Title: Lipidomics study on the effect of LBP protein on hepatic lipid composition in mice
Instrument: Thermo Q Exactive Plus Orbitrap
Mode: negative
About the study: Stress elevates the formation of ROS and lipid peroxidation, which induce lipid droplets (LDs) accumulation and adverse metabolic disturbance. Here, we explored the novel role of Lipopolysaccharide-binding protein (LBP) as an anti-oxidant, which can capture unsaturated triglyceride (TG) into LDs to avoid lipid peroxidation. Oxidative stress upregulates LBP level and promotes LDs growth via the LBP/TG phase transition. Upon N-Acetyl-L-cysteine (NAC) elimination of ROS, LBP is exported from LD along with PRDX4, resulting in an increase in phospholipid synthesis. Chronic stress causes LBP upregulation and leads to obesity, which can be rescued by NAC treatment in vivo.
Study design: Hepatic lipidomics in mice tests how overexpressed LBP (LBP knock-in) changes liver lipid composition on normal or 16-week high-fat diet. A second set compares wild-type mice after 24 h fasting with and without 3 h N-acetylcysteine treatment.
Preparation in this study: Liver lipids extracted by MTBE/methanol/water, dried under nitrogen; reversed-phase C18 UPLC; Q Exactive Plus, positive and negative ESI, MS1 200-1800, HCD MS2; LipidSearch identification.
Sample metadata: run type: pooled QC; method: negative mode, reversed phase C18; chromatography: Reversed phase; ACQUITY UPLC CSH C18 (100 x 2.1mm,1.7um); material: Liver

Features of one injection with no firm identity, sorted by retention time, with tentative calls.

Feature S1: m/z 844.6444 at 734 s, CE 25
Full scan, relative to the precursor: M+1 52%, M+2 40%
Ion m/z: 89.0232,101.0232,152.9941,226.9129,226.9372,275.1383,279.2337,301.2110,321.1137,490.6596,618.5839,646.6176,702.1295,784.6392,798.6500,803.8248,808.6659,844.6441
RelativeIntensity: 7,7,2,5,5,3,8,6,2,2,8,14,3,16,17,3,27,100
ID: A weak lead: HexCer 42:2;O2, C48H91NO8, [M+Cl]-.

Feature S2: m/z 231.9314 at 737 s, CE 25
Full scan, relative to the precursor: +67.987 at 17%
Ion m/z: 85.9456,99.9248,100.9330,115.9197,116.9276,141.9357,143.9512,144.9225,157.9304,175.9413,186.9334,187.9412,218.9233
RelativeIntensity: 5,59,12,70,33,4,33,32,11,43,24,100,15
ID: Reads as inorganic or metal-containing ion. Estimated probability 0.80.

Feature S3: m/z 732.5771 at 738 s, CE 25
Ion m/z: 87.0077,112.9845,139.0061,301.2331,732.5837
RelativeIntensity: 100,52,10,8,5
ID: Ion formula C42H79NNaO7-; adduct and structure open. Another ion of the same compound would help confirm this. The spectrum may be mixed.

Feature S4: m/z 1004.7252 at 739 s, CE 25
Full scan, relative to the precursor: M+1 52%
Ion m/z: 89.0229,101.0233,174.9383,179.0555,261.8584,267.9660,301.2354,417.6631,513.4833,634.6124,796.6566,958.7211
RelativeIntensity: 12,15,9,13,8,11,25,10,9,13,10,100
assignment: -,-,-,C6H11O6-,-,-,-,-,-,C41H80NO3-,-,C53H100NO13- loss of CH2O2
ID: Tentative composition C54H102NO15-. Estimated probability 0.71.

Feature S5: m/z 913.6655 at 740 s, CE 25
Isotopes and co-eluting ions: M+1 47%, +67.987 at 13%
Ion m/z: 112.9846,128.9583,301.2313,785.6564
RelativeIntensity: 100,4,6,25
assignment: C2H2NaO4-,-,-,-
ID: Tentative composition C48H95N2NaO10P-. Another ion of the same compound would help confirm this. Estimated probability 0.59.

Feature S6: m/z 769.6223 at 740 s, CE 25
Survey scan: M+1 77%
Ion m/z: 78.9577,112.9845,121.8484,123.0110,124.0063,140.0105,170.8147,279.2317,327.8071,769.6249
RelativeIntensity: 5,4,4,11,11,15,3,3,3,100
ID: Tentative composition C44H86N2O6P-. A better scan would help confirm this.

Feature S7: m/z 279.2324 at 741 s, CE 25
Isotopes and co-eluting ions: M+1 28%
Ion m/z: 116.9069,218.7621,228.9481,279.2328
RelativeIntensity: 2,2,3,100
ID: Ion formula C18H31O2-; adduct and structure open. Possibly formed in the source.

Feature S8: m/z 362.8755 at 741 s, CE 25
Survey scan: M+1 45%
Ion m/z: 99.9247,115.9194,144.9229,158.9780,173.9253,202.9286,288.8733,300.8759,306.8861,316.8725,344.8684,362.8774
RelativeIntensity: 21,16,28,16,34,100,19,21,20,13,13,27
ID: Reads as inorganic or metal-containing ion. Estimated probability 0.80.

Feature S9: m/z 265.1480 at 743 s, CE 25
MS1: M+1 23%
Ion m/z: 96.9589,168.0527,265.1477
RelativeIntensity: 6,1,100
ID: Ion formula C12H25O4S-; adduct and structure open. A better scan would help confirm this.

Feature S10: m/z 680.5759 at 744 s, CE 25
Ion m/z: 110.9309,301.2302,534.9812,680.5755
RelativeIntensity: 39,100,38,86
assignment: -,C18H34ClO-,-,C42H79ClNO3- precursor
ID: A weak lead: Cer 42:3;O2, C42H79NO3, [M+Cl]-. Another ion of the same compound would help confirm this. Estimated probability 0.60.

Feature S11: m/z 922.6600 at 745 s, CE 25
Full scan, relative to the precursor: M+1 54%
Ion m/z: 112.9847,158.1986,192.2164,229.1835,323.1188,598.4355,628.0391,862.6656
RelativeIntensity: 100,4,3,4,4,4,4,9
assignment: C2F3O2-,-,-,-,-,-,-,-
ID: Likely the lipid HexCer 42:2;O2 (C48H91NO8, [M+CF3COO]-). Another ion of the same compound would help confirm this. Estimated probability 0.77.

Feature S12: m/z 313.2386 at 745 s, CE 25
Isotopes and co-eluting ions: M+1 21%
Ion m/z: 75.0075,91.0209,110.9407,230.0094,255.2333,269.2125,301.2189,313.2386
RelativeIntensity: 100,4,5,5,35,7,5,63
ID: Ion C18H33O4-, likely [M-H]- of C18H34O4; structure open.

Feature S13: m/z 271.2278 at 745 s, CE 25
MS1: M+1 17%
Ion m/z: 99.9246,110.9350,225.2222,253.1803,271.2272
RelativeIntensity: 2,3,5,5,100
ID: Tentative composition C16H31O3-.

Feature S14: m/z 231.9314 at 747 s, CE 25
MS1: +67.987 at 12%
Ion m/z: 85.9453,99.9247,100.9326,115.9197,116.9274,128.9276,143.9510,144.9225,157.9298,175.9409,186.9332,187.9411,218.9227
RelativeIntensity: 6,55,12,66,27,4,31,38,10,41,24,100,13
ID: Reads as inorganic or metal-containing ion. Estimated probability 0.80.

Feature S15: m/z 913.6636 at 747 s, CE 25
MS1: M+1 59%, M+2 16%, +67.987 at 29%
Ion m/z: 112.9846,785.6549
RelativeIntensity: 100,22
assignment: C2H2NaO4-,C45H90N2O6P- loss of C3H5NaO4
ID: Tentative composition C48H95N2NaO10P-. Another ion of the same compound would help confirm this. Estimated probability 0.89.

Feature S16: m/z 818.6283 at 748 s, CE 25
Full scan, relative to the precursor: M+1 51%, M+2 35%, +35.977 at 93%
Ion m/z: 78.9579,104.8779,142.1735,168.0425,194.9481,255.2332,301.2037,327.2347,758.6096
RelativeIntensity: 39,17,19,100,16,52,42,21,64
assignment: -,-,-,C4H11NO4P-,-,C16H31O2-,C19H27NO2-•,-,-
ID: Tentative composition C45H89NO9P-. Class: Glycerophospholipids. Estimated probability 0.80.

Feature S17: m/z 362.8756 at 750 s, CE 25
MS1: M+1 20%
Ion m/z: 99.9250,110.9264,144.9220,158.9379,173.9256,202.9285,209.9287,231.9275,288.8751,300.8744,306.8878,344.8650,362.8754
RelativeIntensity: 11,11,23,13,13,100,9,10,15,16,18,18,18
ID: Reads as inorganic or metal-containing ion. Estimated probability 0.80.

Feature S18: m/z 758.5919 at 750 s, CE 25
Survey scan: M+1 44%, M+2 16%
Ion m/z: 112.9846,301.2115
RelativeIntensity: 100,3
assignment: C2H2NaO4-,-
ID: Tentative composition C44H81NNaO7-. Another ion of the same compound would help confirm this. Estimated probability 0.67.

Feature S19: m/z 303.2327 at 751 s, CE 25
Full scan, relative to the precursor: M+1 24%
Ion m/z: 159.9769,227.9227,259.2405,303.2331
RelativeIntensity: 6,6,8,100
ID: Tentative composition C20H31O2-. A better scan would help confirm this.

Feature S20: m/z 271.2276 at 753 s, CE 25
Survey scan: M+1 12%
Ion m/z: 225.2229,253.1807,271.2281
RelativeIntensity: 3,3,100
assignment: C15H29O- loss of CH2O2,-,C16H31O3- precursor
ID: Tentative composition C16H31O3-. A better scan would help confirm this. Estimated probability 0.90.

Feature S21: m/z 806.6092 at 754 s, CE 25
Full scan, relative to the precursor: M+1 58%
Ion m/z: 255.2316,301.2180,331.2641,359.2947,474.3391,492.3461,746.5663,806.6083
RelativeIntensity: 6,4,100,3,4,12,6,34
assignment: -,C20H29O2-,C22H35O2-,-,-,C25H51NO6P-,-,C47H85NO7P- precursor
ID: A weak lead: PE O-42:5, C47H86NO7P, [M-H]-. Estimated probability 0.62.

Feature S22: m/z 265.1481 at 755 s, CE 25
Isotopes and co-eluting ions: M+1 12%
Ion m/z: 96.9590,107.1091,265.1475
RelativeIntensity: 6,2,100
assignment: HO4S- loss of C12H24,-,C12H25O4S- precursor
ID: Likely Dodecyl sulfate, CCCCCCCCCCCCOS(=O)(=O)O or a close isomer (C12H26O4S, [M-H]-). Class: Organic sulfuric acids and derivatives. A better scan would help confirm this. Estimated probability 0.73.
Chance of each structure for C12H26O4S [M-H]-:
  Dodecyl sulfate, CCCCCCCCCCCCOS(=O)(=O)O 73%
  not listed 27%

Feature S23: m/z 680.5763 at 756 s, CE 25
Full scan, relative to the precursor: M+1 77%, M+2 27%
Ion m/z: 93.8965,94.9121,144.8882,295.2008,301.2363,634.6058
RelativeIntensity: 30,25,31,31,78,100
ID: Reads as inorganic or metal-containing ion. Estimated probability 0.65.

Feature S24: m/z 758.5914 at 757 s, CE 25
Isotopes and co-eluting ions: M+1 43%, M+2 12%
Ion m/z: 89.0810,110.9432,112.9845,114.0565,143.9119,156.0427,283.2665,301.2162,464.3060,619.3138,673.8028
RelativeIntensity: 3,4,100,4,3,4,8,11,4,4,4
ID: Tentative composition C44H81NNaO7-. Another ion of the same compound would help confirm this.

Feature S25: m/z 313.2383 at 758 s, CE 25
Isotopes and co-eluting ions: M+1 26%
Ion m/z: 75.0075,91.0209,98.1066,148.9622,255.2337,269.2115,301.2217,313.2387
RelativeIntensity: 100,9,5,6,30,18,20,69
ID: Ion C18H33O4-, likely [M-H]- of C18H34O4; structure open.
